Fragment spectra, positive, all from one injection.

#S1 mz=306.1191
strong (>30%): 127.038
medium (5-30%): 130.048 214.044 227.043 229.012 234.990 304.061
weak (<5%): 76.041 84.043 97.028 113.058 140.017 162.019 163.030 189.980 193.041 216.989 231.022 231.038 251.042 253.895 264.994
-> No annotation. Observed at 0.5 min.

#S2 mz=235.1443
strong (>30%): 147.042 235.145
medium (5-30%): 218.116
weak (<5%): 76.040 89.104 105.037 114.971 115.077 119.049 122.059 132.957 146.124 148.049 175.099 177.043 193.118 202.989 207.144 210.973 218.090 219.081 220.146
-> Composition C13H19N2O2+; not identified further. Observed at 1.6 min.

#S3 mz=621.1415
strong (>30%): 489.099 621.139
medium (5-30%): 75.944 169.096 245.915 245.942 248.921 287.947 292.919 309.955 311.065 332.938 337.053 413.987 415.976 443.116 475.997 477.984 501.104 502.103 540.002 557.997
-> Composition C26H30NaO16+; not identified further. This ion alone may not settle the call. Observed at 1.8 min.

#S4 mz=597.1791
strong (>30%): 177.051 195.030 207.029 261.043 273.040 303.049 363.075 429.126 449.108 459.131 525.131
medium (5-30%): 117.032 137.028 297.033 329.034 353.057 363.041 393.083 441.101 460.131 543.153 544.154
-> Ion formula probably C27H33O15+. A better scan would help confirm this. Observed at 1.9 min.

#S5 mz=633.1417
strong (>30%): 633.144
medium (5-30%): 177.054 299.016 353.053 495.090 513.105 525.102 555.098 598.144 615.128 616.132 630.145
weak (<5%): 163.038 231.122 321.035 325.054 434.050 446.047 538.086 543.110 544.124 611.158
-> Composition C27H30NaO16+; not identified further. Observed at 1.9 min.

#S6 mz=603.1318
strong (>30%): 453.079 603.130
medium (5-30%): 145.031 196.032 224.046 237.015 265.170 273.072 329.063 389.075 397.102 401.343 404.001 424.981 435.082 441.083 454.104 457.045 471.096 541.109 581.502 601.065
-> Ion formula probably C26H28NaO15+. This ion alone may not settle the call. Observed at 2.3 min.

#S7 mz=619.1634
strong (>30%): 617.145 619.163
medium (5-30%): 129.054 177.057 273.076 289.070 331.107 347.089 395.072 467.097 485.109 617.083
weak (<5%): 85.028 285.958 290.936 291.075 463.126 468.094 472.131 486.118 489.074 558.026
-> Ion formula probably C27H32NaO15+. This ion alone may not settle the call. Observed at 2.6 min.

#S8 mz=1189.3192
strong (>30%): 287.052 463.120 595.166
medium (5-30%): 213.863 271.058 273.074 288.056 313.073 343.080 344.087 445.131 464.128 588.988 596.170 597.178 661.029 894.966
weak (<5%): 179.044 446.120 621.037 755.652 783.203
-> Ion formula probably C54H61O30+. This ion alone may not settle the call. Some main peaks are unassigned, so the spectrum may be mixed. Observed at 2.7 min.

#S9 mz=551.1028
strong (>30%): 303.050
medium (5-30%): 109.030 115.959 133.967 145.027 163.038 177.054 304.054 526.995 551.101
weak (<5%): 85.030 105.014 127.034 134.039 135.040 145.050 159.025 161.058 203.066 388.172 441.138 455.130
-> Likely formula C24H22O15 ([M+H]+, ion C24H23O15+). Likely class: Flavonoids. (p = 0.72). Observed at 2.7 min.
Fragment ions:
  551.101 C24H23O15+ precursor
  303.050 C15H11O7+
  177.054 C10H9O3+
  163.038 C9H7O3+
  145.027 C9H5O2+

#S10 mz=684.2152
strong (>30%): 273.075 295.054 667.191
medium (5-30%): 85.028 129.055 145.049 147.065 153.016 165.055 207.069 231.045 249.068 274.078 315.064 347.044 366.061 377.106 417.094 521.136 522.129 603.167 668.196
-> Ion formula probably C30H38NO17+. This ion alone may not settle the call. (p = 0.63). Observed at 3.2 min.
Fragment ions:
  521.136 C20H27NO15+•
  366.061 C19H12NO7+
  347.044 C9H15O14+
  315.064 C20H11O4+
  273.075 C15H13O5+
  165.055 C9H9O3+
  147.065 C6H11O4+
  145.049 C6H9O4+
  129.055 C6H9O3+
  85.028 C4H5O2+

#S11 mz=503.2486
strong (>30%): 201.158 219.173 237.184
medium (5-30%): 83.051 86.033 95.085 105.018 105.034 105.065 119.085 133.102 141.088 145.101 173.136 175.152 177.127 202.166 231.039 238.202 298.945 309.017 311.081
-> Composition C24H39O11+; not identified further. Observed at 3.7 min.

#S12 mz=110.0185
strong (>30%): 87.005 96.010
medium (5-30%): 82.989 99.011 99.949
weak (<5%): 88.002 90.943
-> Likely magnesium adduct ion: MgC2H7O2Na+. (p = 0.81). Observed at 4.3 min.

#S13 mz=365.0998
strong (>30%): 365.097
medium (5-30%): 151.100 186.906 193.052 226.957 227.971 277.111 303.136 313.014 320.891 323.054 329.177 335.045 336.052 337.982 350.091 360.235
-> Ion formula probably C19H18NaO6+. This ion alone may not settle the call. Observed at 4.9 min.

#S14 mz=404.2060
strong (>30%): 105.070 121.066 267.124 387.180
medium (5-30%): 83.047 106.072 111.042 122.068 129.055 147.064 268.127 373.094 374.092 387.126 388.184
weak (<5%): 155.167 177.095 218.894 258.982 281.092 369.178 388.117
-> Neutral losses: NH3 to 387.180. Small ions: 129.055 C6H9O3+, 105.070 C8H9+. Observed at 5.3 min.

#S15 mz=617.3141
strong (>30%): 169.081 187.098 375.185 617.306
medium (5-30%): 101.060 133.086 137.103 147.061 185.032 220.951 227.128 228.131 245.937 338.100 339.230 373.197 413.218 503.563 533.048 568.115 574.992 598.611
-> Small ions: 133.086 C6H13O3+, 101.060 C5H9O2+. Observed at 5.6 min.

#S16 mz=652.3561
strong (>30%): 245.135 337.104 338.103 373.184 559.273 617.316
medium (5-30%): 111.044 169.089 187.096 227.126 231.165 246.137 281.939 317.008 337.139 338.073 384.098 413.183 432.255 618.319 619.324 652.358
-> Small ions: 111.044 C6H7O2+. Observed at 5.6 min.

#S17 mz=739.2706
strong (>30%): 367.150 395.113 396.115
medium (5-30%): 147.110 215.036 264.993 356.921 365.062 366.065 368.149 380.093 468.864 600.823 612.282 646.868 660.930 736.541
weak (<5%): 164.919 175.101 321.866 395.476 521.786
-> Tentative formulas, best first: C37H43N2O14+ 0.20. Observed at 5.7 min.

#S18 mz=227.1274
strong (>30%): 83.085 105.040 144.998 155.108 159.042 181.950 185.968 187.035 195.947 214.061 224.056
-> Ion formula probably C12H19O4+. Some main peaks are unassigned, so the spectrum may be mixed. Observed at 5.9 min.

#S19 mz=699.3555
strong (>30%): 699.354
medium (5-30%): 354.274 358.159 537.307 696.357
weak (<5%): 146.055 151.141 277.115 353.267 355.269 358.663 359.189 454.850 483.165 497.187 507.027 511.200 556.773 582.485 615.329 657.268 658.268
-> Ion formula probably C33H56NaO14+. Observed at 6.2 min.

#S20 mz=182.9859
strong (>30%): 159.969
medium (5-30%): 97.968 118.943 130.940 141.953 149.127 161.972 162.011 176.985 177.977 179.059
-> Likely inorganic or metal-containing ion. (p = 0.80). Observed at 6.4 min.

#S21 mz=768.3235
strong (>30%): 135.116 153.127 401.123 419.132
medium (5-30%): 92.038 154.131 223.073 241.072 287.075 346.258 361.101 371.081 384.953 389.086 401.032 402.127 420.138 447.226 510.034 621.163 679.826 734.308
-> Small ions: 153.127 C10H17O+. Observed at 6.7 min.

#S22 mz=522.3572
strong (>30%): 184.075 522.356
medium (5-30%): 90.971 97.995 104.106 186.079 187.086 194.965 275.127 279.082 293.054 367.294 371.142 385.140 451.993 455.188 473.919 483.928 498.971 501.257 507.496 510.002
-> Ion formula probably C26H53NO7P+. Likely class: Glycerophospholipids. (p = 0.52). Observed at 7.4 min.
Fragment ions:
  522.356 C26H53NO7P+ precursor
  275.127 C16H19O4+
  184.075 C12H10NO+
  104.106 C5H14NO+

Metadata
Organism: Citrus sinensis
MS platform: maXis 4G
Preparation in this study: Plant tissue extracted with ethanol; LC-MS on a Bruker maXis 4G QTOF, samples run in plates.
Run details: genotype: rootstock: 897 (Cleo x Flying Dragon Trifoliate); material: Leaf; health: Sick; hlb disease rating: 3; strain: Ruby Red
Study: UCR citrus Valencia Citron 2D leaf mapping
